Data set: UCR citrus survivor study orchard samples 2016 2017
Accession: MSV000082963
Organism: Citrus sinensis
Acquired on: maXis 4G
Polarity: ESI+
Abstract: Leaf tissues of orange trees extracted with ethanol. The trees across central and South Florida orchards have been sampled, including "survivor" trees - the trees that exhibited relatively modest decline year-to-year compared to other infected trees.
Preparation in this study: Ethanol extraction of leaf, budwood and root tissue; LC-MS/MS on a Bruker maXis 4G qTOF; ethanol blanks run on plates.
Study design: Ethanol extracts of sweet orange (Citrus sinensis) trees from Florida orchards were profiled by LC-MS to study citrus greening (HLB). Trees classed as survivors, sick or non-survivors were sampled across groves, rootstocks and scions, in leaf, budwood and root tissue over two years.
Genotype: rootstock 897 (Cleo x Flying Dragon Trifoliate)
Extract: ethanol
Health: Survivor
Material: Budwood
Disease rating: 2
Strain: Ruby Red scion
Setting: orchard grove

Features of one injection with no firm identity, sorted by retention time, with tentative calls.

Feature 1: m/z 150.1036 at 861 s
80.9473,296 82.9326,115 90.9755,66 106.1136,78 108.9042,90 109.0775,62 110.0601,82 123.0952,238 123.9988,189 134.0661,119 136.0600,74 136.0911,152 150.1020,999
Tentative composition C8H12N3+. This scan alone may not settle the call.

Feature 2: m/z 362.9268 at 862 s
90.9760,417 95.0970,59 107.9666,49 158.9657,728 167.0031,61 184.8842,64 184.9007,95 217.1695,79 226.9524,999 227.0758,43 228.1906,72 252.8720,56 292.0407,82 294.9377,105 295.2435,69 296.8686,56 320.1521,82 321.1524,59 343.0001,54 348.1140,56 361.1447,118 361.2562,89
Likely inorganic or metal-containing ion.

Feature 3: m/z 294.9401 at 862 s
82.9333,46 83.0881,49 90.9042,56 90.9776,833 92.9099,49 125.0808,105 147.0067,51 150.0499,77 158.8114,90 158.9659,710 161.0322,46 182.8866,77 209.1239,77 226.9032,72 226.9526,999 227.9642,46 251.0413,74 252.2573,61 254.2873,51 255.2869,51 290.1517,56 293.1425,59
Likely salt cluster ion: C4O4F6Na3+.

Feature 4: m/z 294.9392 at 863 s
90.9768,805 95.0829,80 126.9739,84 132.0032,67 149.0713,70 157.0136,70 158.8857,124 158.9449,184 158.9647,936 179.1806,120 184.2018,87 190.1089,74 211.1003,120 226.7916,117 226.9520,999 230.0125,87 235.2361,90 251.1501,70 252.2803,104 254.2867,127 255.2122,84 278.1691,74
Likely inorganic or metal-containing ion.

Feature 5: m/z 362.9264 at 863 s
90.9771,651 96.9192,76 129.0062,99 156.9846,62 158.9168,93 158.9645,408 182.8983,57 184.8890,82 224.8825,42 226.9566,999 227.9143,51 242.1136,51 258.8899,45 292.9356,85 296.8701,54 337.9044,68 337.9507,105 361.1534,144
Likely inorganic or metal-containing ion.

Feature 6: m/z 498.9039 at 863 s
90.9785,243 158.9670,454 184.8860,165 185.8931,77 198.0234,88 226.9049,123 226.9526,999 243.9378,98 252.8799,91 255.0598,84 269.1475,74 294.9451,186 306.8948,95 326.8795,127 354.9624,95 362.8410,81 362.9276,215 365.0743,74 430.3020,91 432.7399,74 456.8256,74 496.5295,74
Likely inorganic or metal-containing ion.

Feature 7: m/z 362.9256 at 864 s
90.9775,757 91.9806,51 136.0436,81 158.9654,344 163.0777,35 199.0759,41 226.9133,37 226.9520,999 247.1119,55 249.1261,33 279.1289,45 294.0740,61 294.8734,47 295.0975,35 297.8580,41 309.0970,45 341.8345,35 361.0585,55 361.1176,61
Likely inorganic or metal-containing ion.

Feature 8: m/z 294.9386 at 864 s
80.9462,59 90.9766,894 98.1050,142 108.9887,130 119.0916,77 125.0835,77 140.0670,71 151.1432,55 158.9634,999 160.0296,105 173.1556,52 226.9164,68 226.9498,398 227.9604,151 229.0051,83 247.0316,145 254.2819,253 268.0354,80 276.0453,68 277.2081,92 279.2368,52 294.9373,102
Likely inorganic or metal-containing ion.

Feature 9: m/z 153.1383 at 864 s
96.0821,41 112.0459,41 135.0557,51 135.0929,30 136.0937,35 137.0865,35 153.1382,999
Tentative composition C9H17N2+. This scan alone may not settle the call.

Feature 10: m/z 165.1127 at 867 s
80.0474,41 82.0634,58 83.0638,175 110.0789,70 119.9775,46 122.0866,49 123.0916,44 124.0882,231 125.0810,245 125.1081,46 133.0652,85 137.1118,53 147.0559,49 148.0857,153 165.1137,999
Precursor loses NH3 to 148.0857. Fragments with one fitting formula: 123.0916 C7H11N2+.

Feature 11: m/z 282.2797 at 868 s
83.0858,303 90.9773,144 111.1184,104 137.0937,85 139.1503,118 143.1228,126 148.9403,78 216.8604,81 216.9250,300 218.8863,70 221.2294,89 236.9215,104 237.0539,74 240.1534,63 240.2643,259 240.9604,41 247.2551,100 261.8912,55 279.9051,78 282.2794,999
Tentative composition C18H36NO+.

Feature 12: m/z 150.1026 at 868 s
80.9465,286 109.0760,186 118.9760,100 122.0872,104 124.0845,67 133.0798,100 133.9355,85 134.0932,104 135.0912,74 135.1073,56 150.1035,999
Tentative composition C8H12N3+.

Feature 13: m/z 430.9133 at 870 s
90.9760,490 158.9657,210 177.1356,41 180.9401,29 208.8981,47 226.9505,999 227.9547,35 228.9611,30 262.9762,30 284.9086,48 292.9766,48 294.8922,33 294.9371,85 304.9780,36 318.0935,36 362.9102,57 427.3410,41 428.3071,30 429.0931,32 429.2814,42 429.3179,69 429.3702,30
Likely inorganic or metal-containing ion.

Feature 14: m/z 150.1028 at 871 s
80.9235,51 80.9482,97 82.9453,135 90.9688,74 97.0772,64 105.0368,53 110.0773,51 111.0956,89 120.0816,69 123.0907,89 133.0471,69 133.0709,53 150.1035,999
Tentative composition C8H12N3+. This scan alone may not settle the call.

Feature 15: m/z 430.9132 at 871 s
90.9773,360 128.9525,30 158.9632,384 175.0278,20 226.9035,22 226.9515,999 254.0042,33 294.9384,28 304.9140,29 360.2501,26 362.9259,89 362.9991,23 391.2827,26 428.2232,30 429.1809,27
Likely inorganic or metal-containing ion.

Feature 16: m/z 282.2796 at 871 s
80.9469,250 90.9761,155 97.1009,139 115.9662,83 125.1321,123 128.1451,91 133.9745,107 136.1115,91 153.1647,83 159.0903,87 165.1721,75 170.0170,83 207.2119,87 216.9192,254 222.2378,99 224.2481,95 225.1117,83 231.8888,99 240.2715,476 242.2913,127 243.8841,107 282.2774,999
Fragments with one fitting formula: 153.1647 C11H21+, 125.1321 C9H17+, 97.1009 C7H13+.

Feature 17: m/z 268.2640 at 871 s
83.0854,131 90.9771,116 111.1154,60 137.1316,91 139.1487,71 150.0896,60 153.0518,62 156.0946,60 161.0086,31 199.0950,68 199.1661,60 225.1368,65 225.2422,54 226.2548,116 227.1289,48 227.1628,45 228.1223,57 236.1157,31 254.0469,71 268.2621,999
Fragments with one fitting formula: 139.1487 C10H19+, 83.0854 C6H11+.

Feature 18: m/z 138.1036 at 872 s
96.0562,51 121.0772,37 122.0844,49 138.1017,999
[M+H]+ of C7H11N3; best candidate, uncertain: Isaxonine, CC(C)Nc1ncccn1. This scan alone may not settle the call.
Possible structures for C7H11N3 [M+H]+ (probability): Isaxonine, CC(C)Nc1ncccn1: 52% | none of these: 48%
Assigned peaks: m/z 96.0562 C4H6N3+ (C3H6 lost) | m/z 121.0772 C7H9N2+ (NH3 lost) | m/z 122.0844 C7H10N2+• | m/z 138.1017 C7H12N3+ (precursor)

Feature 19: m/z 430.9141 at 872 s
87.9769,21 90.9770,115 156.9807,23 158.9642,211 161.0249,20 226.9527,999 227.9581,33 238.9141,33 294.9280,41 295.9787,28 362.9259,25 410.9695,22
Likely inorganic or metal-containing ion.

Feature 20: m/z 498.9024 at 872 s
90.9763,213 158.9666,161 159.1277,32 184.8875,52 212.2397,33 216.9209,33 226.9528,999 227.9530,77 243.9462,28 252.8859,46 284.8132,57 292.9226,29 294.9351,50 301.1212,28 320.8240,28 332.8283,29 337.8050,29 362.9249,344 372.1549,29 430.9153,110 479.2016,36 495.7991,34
Likely inorganic or metal-containing ion.

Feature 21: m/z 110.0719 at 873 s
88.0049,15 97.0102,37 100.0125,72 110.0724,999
C5H8N3+; most likely C5H7N3 as [M+H]+. No structure assigned.

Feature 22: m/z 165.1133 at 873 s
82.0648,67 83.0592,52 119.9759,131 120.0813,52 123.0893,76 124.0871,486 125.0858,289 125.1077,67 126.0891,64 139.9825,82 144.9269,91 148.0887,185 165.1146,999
Ion formula C8H13N4+; adduct and structure open. This scan alone may not settle the call.
